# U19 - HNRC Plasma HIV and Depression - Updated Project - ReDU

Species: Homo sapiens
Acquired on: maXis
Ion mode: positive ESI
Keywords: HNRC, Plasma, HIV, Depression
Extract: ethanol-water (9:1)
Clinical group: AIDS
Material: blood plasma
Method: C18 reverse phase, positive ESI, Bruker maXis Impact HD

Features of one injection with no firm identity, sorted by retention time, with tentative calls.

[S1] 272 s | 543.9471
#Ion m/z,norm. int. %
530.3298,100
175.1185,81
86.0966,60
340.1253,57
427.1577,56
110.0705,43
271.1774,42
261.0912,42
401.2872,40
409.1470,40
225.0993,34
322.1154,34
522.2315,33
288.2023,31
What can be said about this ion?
Small ions: 110.0705 C5H8N3+, 86.0966 C5H12N+. Commonly read as 110.0705 (histidine immonium), 86.0966 (leucine or isoleucine immonium), though other structures fit.

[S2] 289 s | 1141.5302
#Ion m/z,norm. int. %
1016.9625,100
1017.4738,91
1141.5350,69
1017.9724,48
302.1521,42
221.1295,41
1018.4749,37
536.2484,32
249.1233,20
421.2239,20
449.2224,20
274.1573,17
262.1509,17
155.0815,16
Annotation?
Small ions: 155.0815 C7H11N2O2+.

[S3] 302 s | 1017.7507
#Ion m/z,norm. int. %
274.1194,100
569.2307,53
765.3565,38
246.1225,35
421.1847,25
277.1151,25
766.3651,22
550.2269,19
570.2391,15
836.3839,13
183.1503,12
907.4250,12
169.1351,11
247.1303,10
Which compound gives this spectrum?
No confident match or formula.

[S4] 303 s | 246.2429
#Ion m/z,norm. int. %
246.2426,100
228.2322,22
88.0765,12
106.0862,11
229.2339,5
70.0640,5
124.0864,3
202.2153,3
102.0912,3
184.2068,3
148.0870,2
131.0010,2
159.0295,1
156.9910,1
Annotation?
Composition C14H32NO2+; not identified further. This scan alone may not settle the call. Confidence 0.98.
Annotated peaks: 246.2426 = precursor; 228.2322 = C14H30NO+ (loss of H2O); 184.2068 = C12H26N+ (loss of C2H6O2)

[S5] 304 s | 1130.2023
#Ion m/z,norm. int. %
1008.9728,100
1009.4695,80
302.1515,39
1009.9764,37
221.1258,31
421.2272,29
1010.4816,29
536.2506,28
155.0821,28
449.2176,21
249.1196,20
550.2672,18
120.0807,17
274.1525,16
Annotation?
Small ions: 120.0807 C8H10N+. Commonly read as 120.0807 (phenylalanine immonium), though other structures fit.

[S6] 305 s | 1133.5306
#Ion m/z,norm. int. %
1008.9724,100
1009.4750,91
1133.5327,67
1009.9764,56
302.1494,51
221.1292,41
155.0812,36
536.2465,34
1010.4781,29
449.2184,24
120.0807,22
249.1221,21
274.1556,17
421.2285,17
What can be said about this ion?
Small ions: 155.0812 C7H11N2O2+, 120.0807 C8H10N+. Commonly read as 120.0807 (phenylalanine immonium), though other structures fit.

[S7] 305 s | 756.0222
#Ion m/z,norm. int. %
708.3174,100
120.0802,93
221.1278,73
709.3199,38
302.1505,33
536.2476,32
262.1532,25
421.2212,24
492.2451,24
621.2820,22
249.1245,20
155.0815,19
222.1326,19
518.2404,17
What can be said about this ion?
Small ions: 155.0815 C7H11N2O2+, 120.0802 C8H10N+. Commonly read as 120.0802 (phenylalanine immonium), though other structures fit.

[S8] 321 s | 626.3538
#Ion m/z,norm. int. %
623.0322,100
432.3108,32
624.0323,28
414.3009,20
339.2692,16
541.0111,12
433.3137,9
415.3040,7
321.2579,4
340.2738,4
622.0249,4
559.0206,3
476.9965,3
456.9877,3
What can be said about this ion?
Likely formula C32H51NO11 ([M+H]+, ion C32H52NO11+). Much of the strong signal is not assigned to this ion.

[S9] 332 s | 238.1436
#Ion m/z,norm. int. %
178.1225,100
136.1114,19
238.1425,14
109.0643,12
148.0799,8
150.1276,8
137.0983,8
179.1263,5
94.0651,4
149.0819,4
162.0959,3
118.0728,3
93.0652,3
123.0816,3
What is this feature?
Likely formula C13H19NO3 ([M+H]+, ion C13H20NO3+). Confidence 0.86.
Annotated peaks: 238.1425 = precursor; 178.1225 = C11H16NO+ (loss of C2H4O2); 150.1276 = C10H16N+ (loss of C3H4O3); 136.1114 = C9H14N+; 109.0643 = C7H9O+

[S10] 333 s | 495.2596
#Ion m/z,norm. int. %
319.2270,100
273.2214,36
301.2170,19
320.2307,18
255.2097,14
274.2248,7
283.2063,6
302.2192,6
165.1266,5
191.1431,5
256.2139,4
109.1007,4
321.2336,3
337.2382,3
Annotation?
Tentative composition C26H39O9+. Confidence 0.62.
Annotated peaks: 319.2270 = C20H31O3+; 301.2170 = C20H29O2+; 283.2063 = C20H27O+; 273.2214 = C19H29O+; 255.2097 = C19H27+; 191.1431 = C13H19O+; 165.1266 = C11H17O+
Possible structures for C26H38O9 [M+H]+ (probability): CC12CCC3C(CCC4C(C)(C(=O)OC5OC(C(=O)O)C(O)C(O)C5O)CCCC34C)(CC1=O)C2 (in silico) 0.11; not listed 0.89

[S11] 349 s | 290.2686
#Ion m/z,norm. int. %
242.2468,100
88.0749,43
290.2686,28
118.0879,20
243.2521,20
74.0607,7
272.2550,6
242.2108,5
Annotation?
Likely formula C16H35NO3 ([M+H]+, ion C16H36NO3+). Class: Organonitrogen compounds. Confidence 0.81.
Annotated peaks: 290.2686 = precursor; 242.2468 = C15H32NO+ (loss of CH4O2); 242.2108 = C14H28NO2+ (loss of C2H8O); 88.0749 = C4H10NO+; 74.0607 = C3H8NO+
Possible structures for C16H35NO3 [M+H]+ (probability): N,N-bis(2-hydroxyethyl)dodecan-1-amine oxide, CCCCCCCCCCCC[N+]([O-])(CCO)CCO 0.46; not listed 0.54

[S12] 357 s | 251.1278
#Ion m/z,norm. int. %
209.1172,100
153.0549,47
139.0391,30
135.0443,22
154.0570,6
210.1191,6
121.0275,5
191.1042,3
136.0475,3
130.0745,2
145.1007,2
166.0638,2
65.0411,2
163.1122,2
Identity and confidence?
Likely formula C14H18O4 ([M+H]+, ion C14H19O4+). Confidence 0.79.
Annotated peaks: 209.1172 = C12H17O3+ (loss of C2H2O); 153.0549 = C8H9O3+ (loss of C6H10O); 139.0391 = C7H7O3+; 135.0443 = C8H7O2+; 121.0275 = C7H5O2+

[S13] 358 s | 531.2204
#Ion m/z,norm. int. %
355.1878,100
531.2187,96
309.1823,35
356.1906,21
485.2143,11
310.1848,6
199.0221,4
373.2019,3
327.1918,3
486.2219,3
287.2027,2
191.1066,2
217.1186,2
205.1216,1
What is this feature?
Likely formula C26H36O10 ([M+Na]+, ion C26H36NaO10+). Confidence 0.90.
Annotated peaks: 531.2187 = precursor; 485.2143 = C25H34NaO8+ (loss of CH2O2); 355.1878 = C20H28NaO4+; 309.1823 = C19H26NaO2+

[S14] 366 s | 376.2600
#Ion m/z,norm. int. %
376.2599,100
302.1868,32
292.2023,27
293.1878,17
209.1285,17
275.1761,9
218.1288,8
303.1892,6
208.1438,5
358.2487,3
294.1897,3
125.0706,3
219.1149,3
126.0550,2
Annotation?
Likely CC(C)(C)C(=O)Nc1cc(NC(=O)C(C)(C)C)cc(NC(=O)C(C)(C)C)c1 (C21H33N3O3, [M+H]+). Class: Benzene and substituted derivatives. Confidence 0.71.
Annotated peaks: 376.2599 = precursor; 358.2487 = C21H32N3O2+ (loss of H2O); 302.1868 = C17H24N3O2+ (loss of C4H10O); 293.1878 = C19H23N3+•; 292.2023 = C16H26N3O2+ (piece *Nc1cc(NC(=O)C(C)(C)C)cc(NC(=O)C(C)(C)C)c1); 275.1761 = C16H23N2O2+ (piece *c1cc(NC(=O)C(C)(C)C)cc(NC(=O)C(C)(C)C)c1); 218.1288 = C12H16N3O+; 209.1285 = C11H17N2O2+; 208.1438 = C11H18N3O+; 126.0550 = C6H8NO2+; 125.0706 = C6H9N2O+
Possible structures for C21H33N3O3 [M+H]+ (probability): CC(C)(C)C(=O)Nc1cc(NC(=O)C(C)(C)C)cc(NC(=O)C(C)(C)C)c1 0.71; not listed 0.29

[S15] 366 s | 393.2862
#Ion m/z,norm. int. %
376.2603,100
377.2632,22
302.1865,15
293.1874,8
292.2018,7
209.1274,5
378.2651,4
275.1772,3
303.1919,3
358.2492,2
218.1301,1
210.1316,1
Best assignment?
[M+NH4]+ of C21H33N3O3; best candidate, uncertain: CC(C)(C)C(=O)Nc1cc(NC(=O)C(C)(C)C)cc(NC(=O)C(C)(C)C)c1. Class: Benzene and substituted derivatives. Confidence 0.67.
Annotated peaks: 376.2603 = C21H34N3O3+ (loss of NH3); 302.1865 = C19H26O3+•; 292.2018 = C16H26N3O2+; 209.1274 = C11H17N2O2+
Possible structures for C21H33N3O3 [M+NH4]+ (probability): CC(C)(C)C(=O)Nc1cc(NC(=O)C(C)(C)C)cc(NC(=O)C(C)(C)C)c1 0.67; N-[3,5-bis(2-methylbutanoylamino)phenyl]-2-methylbutanamide, CCC(C)C(=O)Nc1cc(NC(=O)C(C)CC)cc(NC(=O)C(C)CC)c1 0.05; not listed 0.28

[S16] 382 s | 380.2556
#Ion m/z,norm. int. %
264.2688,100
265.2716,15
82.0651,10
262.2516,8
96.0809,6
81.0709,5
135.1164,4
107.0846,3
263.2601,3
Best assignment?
Composition C18H39NO5P+; not identified further. This scan alone may not settle the call. Much of the strong signal is not assigned to this ion.

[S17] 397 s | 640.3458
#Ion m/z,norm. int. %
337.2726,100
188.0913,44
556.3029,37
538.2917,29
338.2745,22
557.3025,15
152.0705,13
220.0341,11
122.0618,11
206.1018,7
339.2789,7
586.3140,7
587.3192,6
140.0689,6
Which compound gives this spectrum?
Tentative composition C29H55NO12P+. Class: Glycerophospholipids. Confidence 0.70.
Annotated peaks: 587.3192 = C26H52O12P+ (loss of C3H3N); 586.3140 = C29H49NO9P+ (loss of 3 H2O); 556.3029 = C28H47NO8P+ (loss of CH8O4); 538.2917 = C28H45NO7P+; 337.2726 = C21H37O3+; 206.1018 = C8H16NO5+; 188.0913 = C8H14NO4+; 152.0705 = C8H10NO2+
Possible structures for C29H54NO12P [M+H]+ (probability): CCCCCC=CCC=CCCCCCCCC(=O)OCC(O)COP(=O)(O)OCCNCC1(O)OCC(O)C(O)C1O 0.20; CCCCCC=CCC=CCCCCCCCC(=O)OC(CO)COP(=O)(O)OCCNCC1(O)OCC(O)C(O)C1O 0.20; Hexosyl LPE 18:2, CCCCCC=CCC=CCCCCCCCC(=O)OC(CO)COP(=O)(O)OCCNC1OC(CO)C(O)C(O)C1O 0.16; not listed 0.44

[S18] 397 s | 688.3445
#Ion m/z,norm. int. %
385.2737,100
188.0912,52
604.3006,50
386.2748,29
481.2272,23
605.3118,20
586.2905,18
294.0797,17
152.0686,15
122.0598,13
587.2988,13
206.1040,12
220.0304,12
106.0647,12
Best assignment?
[M+H]+ of C33H54NO12P; a weak lead is CCC=CCC=CCC=CCC=CCC=CCC=CCCC(=O)OC(CO)COP(=O)(O)OCCNCC1(O)OCC(O)C(O)C1O or something close to it. Confidence 0.51.
Annotated peaks: 605.3118 = C32H48NO8P+•; 587.2988 = C29H48O10P+; 385.2737 = C25H37O3+; 188.0912 = C8H14NO4+; 122.0598 = C7H8NO+; 106.0647 = C7H8N+
Possible structures for C33H54NO12P [M+H]+ (probability): CCC=CCC=CCC=CCC=CCC=CCC=CCCC(=O)OC(CO)COP(=O)(O)OCCNCC1(O)OCC(O)C(O)C1O 0.37; CCC=CCC=CCC=CCC=CCC=CCC=CCCC(=O)OCC(O)COP(=O)(O)OCCNCC1(O)OCC(O)C(O)C1O 0.33; not listed 0.30

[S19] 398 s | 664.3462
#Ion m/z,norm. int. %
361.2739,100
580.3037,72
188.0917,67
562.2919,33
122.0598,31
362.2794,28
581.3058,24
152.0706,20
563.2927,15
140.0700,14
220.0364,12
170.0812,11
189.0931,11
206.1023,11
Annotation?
Likely formula C31H54NO12P ([M+H]+, ion C31H55NO12P+). Confidence 0.80.
Annotated peaks: 580.3037 = C30H47NO8P+ (loss of CH8O4); 562.2919 = C30H45NO7P+; 361.2739 = C23H37O3+; 220.0364 = C7H11NO5P+; 206.1023 = C8H16NO5+; 188.0917 = C8H14NO4+; 170.0812 = C8H12NO3+; 152.0706 = C8H10NO2+; 140.0700 = C7H10NO2+; 122.0598 = C7H8NO+
Possible structures for C31H54NO12P [M+H]+ (probability): CCCCCC=CCC=CCC=CCC=CCCCC(=O)OC(CO)COP(=O)(O)OCCNCC1(O)OCC(O)C(O)C1O (in silico) 0.13; CCCCCC=CCC=CCC=CCC=CCCCC(=O)OCC(O)COP(=O)(O)OCCNCC1(O)OCC(O)C(O)C1O (in silico) 0.06; not listed 0.81

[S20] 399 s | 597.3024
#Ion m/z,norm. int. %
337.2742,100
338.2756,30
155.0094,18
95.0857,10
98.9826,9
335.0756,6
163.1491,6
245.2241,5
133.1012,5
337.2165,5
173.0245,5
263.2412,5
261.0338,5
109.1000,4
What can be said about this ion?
Small ions: 133.1012 C10H13+, 95.0857 C7H11+.

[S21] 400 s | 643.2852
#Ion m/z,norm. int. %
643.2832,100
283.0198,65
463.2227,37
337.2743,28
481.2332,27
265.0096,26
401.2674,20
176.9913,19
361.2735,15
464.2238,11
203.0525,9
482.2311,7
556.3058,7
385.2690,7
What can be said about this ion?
Tentatively the lipid LPI 20:4 (C29H49O12P, [M+Na]+). Confidence 0.56.
Annotated peaks: 643.2832 = precursor; 481.2332 = C23H39NaO7P+; 463.2227 = C23H37NaO6P+; 361.2735 = C23H37O3+; 337.2743 = C21H37O3+; 283.0198 = C6H13NaO9P+; 203.0525 = C6H12NaO6+; 176.9913 = C3H7NaO5P+

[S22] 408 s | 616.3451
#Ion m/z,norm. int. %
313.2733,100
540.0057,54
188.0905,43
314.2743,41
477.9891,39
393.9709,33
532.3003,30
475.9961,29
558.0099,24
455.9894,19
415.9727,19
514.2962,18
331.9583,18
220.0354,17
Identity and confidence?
Composition C27H55NO12P+; not identified further. This scan alone may not settle the call.

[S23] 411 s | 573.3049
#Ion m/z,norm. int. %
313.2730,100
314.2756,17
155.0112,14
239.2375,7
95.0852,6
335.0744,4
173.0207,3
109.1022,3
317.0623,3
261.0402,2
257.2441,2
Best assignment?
Probably LPI 16:0, C25H49O12P, as [M+H]+. Confidence 0.90.
Annotated peaks: 313.2730 = C19H37O3+; 239.2375 = C16H31O+; 155.0112 = C3H8O5P+; 95.0852 = C7H11+

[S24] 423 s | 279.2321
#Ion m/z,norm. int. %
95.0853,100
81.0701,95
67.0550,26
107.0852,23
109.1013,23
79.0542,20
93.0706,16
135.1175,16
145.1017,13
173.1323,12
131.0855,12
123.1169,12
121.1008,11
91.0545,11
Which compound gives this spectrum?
Probably FA 18:3, C18H30O2, as [M+H]+. Confidence 0.82.
Annotated peaks: 145.1017 = C11H13+; 135.1175 = C10H15+; 131.0855 = C10H11+; 123.1169 = C9H15+; 121.1008 = C9H13+; 109.1013 = C8H13+; 107.0852 = C8H11+; 95.0853 = C7H11+; 93.0706 = C7H9+; 91.0545 = C7H7+; 81.0701 = C6H9+; 79.0542 = C6H7+; 67.0550 = C5H7+

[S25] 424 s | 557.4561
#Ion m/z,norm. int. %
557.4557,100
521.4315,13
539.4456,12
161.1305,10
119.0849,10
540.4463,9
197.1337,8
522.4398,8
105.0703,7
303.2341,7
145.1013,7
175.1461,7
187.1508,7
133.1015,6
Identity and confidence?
Composition C36H61O4+; not identified further. This scan alone may not settle the call.

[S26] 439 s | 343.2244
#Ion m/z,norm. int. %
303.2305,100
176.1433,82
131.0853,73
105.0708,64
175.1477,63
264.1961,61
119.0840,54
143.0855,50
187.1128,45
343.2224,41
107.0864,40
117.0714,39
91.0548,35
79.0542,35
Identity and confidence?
Tentative composition C20H32NaO3+. This scan alone may not settle the call. Confidence 0.83.
Annotated peaks: 343.2224 = precursor; 175.1477 = C13H19+; 143.0855 = C11H11+; 131.0853 = C10H11+; 107.0864 = C8H11+; 105.0708 = C8H9+; 91.0548 = C7H7+; 79.0542 = C6H7+

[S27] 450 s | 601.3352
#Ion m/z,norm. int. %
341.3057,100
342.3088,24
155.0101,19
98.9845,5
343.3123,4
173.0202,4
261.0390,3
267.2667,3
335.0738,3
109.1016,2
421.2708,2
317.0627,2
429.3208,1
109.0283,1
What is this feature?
Probably LPI 18:0, C27H53O12P, as [M+H]+. Confidence 0.78.
Annotated peaks: 341.3057 = C21H41O3+; 155.0101 = C3H8O5P+; 98.9845 = H4O4P+

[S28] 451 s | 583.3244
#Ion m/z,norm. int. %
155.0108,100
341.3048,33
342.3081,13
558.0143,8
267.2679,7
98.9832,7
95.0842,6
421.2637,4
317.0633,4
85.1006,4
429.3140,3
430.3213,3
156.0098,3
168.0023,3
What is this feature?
Probably LPI 18:0, C27H53O12P, as [M+H-H2O]+. Confidence 0.77.
Annotated peaks: 341.3048 = C21H41O3+; 317.0633 = C9H18O10P+; 267.2679 = C18H35O+; 155.0108 = C3H8O5P+; 98.9832 = H4O4P+

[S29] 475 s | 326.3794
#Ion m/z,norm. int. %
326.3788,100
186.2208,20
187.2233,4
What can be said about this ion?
[M]+ of C22H48N: Didecyl-dimethylammonium, CCCCCCCCCC[N+](C)(C)CCCCCCCCCC, or an isomer much like it. Class: Organonitrogen compounds. Confidence 0.96.
Annotated peaks: 326.3788 = precursor; 186.2208 = C12H28N+
Possible structures for C22H48N [M]+ (probability): Didecyl-dimethylammonium, CCCCCCCCCC[N+](C)(C)CCCCCCCCCC 0.96; not listed 0.04
